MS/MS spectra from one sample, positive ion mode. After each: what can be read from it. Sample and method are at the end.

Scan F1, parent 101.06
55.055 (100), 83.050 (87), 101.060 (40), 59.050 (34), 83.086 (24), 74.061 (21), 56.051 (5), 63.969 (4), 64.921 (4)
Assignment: Formula: undetermined. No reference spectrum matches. Retention 40.2 min.

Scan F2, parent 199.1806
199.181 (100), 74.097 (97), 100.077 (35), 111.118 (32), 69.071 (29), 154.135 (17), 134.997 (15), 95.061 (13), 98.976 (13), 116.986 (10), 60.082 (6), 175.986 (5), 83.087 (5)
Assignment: Fragments with one fitting formula: 154.135 C8H16N3+, 111.118 C8H15+, 100.077 C5H10NO+. Formula: undetermined. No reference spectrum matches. Retention 40.3 min.

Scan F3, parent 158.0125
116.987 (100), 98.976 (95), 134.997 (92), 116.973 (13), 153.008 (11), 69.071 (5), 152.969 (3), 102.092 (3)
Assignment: Reads as calcium adduct ion (CaC4H8NO3+). Retention 40.3 min.

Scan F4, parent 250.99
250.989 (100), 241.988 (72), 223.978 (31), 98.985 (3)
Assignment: Likely inorganic or metal-containing ion. Retention 40.3 min.

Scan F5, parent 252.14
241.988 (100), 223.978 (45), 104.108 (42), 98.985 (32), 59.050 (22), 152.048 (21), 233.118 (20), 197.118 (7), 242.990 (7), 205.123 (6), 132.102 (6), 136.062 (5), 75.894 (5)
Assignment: Fragments with one fitting formula: 104.108 C5H14NO+. Formula: undetermined. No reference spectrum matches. Retention 40.3 min.

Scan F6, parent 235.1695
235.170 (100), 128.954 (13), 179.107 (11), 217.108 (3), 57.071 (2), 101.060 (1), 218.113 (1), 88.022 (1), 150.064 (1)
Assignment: Fragments with one fitting formula: 101.060 C5H9O2+. Formula: undetermined. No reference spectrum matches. Retention 40.3 min.

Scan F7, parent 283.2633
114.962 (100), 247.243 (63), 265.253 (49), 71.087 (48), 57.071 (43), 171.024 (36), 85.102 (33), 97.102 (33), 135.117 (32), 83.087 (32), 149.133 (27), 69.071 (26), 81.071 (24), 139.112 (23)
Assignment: Fragments with one fitting formula: 139.112 C9H15O+, 97.102 C7H13+. Formula: undetermined. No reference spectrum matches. Retention 40.4 min.

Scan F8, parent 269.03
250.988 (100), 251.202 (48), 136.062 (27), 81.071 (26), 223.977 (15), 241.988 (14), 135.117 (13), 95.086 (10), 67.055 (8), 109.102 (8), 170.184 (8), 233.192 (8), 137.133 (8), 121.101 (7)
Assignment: Likely inorganic or metal-containing ion. A better scan would help confirm this. Retention 40.4 min.

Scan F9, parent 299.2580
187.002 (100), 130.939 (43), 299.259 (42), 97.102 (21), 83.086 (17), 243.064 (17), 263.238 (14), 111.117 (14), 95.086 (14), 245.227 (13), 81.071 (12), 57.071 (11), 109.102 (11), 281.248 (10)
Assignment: Fragments with one fitting formula: 111.117 C8H15+, 109.102 C8H13+, 97.102 C7H13+, 95.086 C7H11+. Formula: undetermined. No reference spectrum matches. Retention 40.4 min.

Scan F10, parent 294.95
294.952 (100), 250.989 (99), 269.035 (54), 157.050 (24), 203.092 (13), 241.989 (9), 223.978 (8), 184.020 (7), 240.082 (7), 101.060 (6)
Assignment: Formula: undetermined. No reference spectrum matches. Retention 40.4 min.

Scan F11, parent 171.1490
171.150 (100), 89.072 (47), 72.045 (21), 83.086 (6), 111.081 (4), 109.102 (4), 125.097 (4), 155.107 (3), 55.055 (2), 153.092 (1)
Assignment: Fragments with one fitting formula: 125.097 C8H13O+, 111.081 C7H11O+, 109.102 C8H13+, 89.072 C3H9N2O+. Formula: undetermined. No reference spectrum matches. Retention 40.4 min.

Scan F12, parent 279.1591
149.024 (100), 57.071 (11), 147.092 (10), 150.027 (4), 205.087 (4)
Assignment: Fragments with one fitting formula: 147.092 C9H11N2+. Formula: undetermined. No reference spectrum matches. Retention 40.4 min.

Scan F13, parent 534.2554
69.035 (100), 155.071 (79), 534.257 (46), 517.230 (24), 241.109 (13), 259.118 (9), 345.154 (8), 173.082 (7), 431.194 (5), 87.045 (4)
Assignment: Fragments with one fitting formula: 173.082 C8H13O4+, 155.071 C8H11O3+. Formula: undetermined. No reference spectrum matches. Retention 40.5 min.

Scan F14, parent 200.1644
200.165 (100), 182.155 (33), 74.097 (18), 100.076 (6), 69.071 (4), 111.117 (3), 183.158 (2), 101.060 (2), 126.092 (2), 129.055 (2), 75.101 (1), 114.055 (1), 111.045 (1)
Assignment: Fragments with one fitting formula: 126.092 C7H12NO+, 111.117 C8H15+, 101.060 C5H9O2+, 100.076 C5H10NO+. Formula: undetermined. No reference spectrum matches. Retention 40.5 min.

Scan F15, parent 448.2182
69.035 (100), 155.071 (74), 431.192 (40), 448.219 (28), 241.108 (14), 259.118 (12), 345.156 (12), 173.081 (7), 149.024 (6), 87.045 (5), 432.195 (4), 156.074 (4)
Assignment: Fragments with one fitting formula: 155.071 C8H11O3+. Formula: undetermined. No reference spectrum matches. Retention 40.5 min.

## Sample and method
Mass spectrometer: Q Exactive
Preparation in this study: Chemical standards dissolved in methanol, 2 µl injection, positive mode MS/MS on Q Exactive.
This injection: extract: methanol; material: chemical standards of root exudate compounds; run type: standard; method: positive mode MS/MS, Q Exactive, 2 µl injection
Dataset: Library of exudate compounds
